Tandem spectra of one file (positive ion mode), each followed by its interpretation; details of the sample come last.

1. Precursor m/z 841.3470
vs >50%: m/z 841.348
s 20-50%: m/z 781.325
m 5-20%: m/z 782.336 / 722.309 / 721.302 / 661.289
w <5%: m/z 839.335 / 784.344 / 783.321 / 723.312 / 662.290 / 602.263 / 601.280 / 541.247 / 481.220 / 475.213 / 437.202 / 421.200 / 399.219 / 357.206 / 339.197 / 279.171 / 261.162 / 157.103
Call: Mass differences fit C2H4O2 to 781.325, C6H12O6 to 661.289. It comes off at 5.7 min.

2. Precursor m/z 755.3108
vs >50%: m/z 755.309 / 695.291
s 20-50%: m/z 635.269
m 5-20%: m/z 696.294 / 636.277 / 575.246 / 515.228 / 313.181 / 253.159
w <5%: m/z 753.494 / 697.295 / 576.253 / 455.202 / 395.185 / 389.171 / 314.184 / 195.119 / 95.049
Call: Tentative composition C34H52NaO17+. It comes off at 5.4 min.
Peaks: 95.049 = C6H7O+ | 195.119 = C15H15+ | 455.202 = C24H32NaO7+ | 575.246 = C28H40NaO11+ | 695.291 = C32H48NaO15+ | 755.309 = C34H52NaO17+ (precursor)

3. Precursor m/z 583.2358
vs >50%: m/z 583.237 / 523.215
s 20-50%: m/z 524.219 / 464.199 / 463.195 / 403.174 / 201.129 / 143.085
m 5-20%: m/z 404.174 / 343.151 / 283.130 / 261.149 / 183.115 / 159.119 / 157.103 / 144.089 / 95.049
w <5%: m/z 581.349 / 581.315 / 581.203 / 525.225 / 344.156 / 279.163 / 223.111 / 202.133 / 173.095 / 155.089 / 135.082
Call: Tentative composition C26H40NaO13+. It comes off at 5.0 min.
Peaks: 95.049 = C6H7O+ | 135.082 = C9H11O+ | 157.103 = C12H13+ | 201.129 = C14H17O+ | 279.163 = C16H23O4+ | 283.130 = C16H20NaO3+ | 343.151 = C18H24NaO5+ | 403.174 = C20H28NaO7+ | 523.215 = C24H36NaO11+ | 583.237 = C26H40NaO13+ (precursor)

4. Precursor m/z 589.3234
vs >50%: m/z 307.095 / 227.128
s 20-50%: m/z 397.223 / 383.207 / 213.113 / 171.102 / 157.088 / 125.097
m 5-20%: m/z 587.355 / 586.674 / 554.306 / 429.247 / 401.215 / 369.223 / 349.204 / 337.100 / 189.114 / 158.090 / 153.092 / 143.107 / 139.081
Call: Tentative composition C29H49O12+. It comes off at 5.5 min.
Peaks: 125.097 = C8H13O+ | 143.107 = C8H15O2+ | 153.092 = C9H13O2+ | 157.088 = C8H13O3+ | 171.102 = C9H15O3+ | 189.114 = C9H17O4+ | 213.113 = C11H17O4+ | 227.128 = C12H19O4+ | 307.095 = C19H15O4+ | 349.204 = C20H29O5+ | 383.207 = C20H31O7+ | 397.223 = C21H33O7+ | 401.215 = C20H33O8+ | 429.247 = C22H37O8+

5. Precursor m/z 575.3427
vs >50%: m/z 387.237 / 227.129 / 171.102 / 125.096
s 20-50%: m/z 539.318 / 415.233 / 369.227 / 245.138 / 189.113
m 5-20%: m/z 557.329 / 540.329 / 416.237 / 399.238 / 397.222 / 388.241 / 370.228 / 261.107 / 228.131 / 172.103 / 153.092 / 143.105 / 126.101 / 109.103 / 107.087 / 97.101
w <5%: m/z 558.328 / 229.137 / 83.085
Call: Tentative composition C29H51O11+. It comes off at 5.6 min.
Peaks: 83.085 = C6H11+ | 97.101 = C7H13+ | 107.087 = C8H11+ | 125.096 = C8H13O+ | 143.105 = C8H15O2+ | 153.092 = C9H13O2+ | 171.102 = C9H15O3+ | 189.113 = C9H17O4+ | 227.129 = C12H19O4+ | 245.138 = C12H21O5+ | 369.227 = C20H33O6+ | 387.237 = C20H35O7+ | 397.222 = C21H33O7+ | 399.238 = C21H35O7+ | 415.233 = C21H35O8+ | 539.318 = C29H47O9+ | 557.329 = C29H49O10+

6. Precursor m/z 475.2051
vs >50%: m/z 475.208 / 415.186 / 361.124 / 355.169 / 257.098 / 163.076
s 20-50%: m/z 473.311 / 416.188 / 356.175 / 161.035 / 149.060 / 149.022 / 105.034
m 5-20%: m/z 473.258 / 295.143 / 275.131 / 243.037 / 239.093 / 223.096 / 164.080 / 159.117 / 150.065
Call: Mass differences fit C2H4O2 to 415.186, C6H12O6 to 295.143. It comes off at 5.6 min.

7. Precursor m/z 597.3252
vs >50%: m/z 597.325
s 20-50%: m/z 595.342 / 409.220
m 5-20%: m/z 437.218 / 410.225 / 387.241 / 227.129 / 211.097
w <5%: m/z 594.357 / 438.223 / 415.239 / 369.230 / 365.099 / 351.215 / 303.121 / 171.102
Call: Composition C29H50NaO11+; not identified further. Likely class: Glycerolipids. It comes off at 5.6 min.
Peaks: 171.102 = C9H15O3+ | 211.097 = C11H15O4+ | 227.129 = C12H19O4+ | 387.241 = C20H35O7+ | 437.218 = C21H34NaO8+ | 597.325 = C29H50NaO11+ (precursor)

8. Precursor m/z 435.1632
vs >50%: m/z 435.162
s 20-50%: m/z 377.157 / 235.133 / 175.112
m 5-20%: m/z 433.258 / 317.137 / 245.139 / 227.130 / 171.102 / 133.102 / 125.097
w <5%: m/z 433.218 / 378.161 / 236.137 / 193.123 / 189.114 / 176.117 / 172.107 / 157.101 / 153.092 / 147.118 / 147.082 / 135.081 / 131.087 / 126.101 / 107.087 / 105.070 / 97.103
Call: Tentative composition C20H28NaO9+. A better scan would help confirm this. It comes off at 4.7 min.
Peaks: 97.103 = C7H13+ | 105.070 = C8H9+ | 107.087 = C8H11+ | 125.097 = C8H13O+ | 131.087 = C10H11+ | 133.102 = C10H13+ | 135.081 = C9H11O+ | 147.082 = C10H11O+ | 147.118 = C11H15+ | 153.092 = C9H13O2+ | 157.101 = C12H13+ | 171.102 = C9H15O3+ | 175.112 = C12H15O+ | 189.114 = C9H17O4+ | 193.123 = C12H17O2+ | 227.130 = C12H19O4+ | 435.162 = C20H28NaO9+ (precursor)

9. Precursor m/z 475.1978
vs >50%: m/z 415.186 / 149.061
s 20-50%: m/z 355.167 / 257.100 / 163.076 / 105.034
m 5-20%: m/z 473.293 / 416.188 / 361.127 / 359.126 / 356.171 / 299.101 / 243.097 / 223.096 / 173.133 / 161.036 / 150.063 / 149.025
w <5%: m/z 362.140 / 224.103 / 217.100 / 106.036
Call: Ion C25H31O9+, likely [M+H]+ of C25H30O9; structure open. This ion alone may not settle the call. It comes off at 5.6 min.
Peaks: 105.034 = C7H5O+ | 149.025 = C8H5O3+ | 149.061 = C9H9O2+ | 163.076 = C10H11O2+ | 173.133 = C13H17+ | 217.100 = C17H13+ | 223.096 = C12H15O4+ | 257.100 = C12H17O6+ | 359.126 = C23H19O4+ | 361.127 = C19H21O7+

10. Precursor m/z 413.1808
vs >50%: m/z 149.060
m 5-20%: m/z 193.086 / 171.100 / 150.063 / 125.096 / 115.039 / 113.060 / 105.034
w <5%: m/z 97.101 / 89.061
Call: Ion C20H29O9+, likely [M+H]+ of C20H28O9; structure open. Likely class: Benzene and substituted derivatives. It comes off at 4.7 min.
Peaks: 89.061 = C4H9O2+ | 97.101 = C7H13+ | 105.034 = C7H5O+ | 113.060 = C6H9O2+ | 115.039 = C5H7O3+ | 125.096 = C8H13O+ | 149.060 = C9H9O2+ | 171.100 = C9H15O3+ | 193.086 = C11H13O3+

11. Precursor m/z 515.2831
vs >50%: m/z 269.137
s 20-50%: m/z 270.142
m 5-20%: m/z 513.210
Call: Tentative composition C24H44NaO10+. This ion alone may not settle the call. It comes off at 5.4 min.

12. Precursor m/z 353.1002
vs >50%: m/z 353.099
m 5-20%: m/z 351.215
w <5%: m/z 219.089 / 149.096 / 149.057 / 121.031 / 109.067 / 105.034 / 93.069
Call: Tentative composition C18H18NaO6+. A better scan would help confirm this. It comes off at 5.1 min.

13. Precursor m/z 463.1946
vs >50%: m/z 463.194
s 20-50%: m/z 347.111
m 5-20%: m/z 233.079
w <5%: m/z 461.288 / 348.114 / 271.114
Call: Ion C22H32NaO9+, likely [M+Na]+ of C22H32O9; structure open. It comes off at 5.3 min.
Peaks: 271.114 = C11H20NaO6+ | 347.111 = C16H20NaO7+ | 463.194 = C22H32NaO9+ (precursor)

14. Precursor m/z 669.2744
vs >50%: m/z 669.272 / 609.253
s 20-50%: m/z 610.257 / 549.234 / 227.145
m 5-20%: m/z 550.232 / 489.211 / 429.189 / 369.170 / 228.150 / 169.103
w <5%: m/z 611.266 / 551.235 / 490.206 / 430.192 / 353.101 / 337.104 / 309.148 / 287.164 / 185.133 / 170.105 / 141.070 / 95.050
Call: Tentative composition C30H46NaO15+. It comes off at 5.2 min.
Peaks: 95.050 = C6H7O+ | 141.070 = C11H9+ | 169.103 = C13H13+ | 185.133 = C14H17+ | 227.145 = C16H19O+ | 369.170 = C20H26NaO5+ | 429.189 = C22H30NaO7+ | 489.211 = C24H34NaO9+ | 609.253 = C28H42NaO13+ | 669.272 = C30H46NaO15+ (precursor)

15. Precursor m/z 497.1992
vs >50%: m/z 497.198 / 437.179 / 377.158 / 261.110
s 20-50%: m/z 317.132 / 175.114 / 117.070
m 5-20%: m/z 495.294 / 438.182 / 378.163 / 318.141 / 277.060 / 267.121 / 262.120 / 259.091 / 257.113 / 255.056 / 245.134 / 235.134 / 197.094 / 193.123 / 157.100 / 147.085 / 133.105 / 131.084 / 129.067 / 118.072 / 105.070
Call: Mass differences fit C2H4O2 to 437.179, C6H12O6 to 317.132. Tentative formulas, best first: C19H33N2O13+, score 0.16. It comes off at 4.7 min.

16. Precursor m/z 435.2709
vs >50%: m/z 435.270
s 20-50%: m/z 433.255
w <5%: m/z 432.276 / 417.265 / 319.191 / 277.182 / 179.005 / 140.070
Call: Tentative formulas, best first: C20H39N2O8+, score 0.13. It comes off at 5.0 min.

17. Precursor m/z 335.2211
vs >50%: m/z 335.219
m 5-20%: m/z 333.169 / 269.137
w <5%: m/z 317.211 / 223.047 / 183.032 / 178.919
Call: Tentative composition C18H32NaO4+. A better scan would help confirm this. It comes off at 5.4 min.

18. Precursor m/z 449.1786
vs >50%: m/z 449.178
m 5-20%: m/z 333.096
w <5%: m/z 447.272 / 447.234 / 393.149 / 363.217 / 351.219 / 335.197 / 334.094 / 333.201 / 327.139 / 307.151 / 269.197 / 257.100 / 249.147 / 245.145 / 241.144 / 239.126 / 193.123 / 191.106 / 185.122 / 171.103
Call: Tentative composition C21H30NaO9+. A better scan would help confirm this. It comes off at 5.0 min.
Peaks: 171.103 = C9H15O3+ | 193.123 = C12H17O2+ | 327.139 = C14H24NaO7+ | 333.096 = C15H18NaO7+ | 333.201 = C18H30NaO4+ | 393.149 = C18H26NaO8+ | 449.178 = C21H30NaO9+ (precursor)

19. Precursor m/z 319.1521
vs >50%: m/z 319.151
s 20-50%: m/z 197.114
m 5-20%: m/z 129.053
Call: Composition C16H24NaO5+; not identified further. A better scan would help confirm this. It comes off at 5.0 min.
Peaks: 129.053 = C4H10NaO3+ | 197.114 = C9H18NaO3+ | 319.151 = C16H24NaO5+ (precursor)

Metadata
Sample origin: Homo sapiens
Mass spectrometer: maXis
Sample: material: rectal swab; clinical group: pregnant; method: C18 RP-UHPLC, positive, Bruker maXis Impact; treatment: after probiotic supplement
Data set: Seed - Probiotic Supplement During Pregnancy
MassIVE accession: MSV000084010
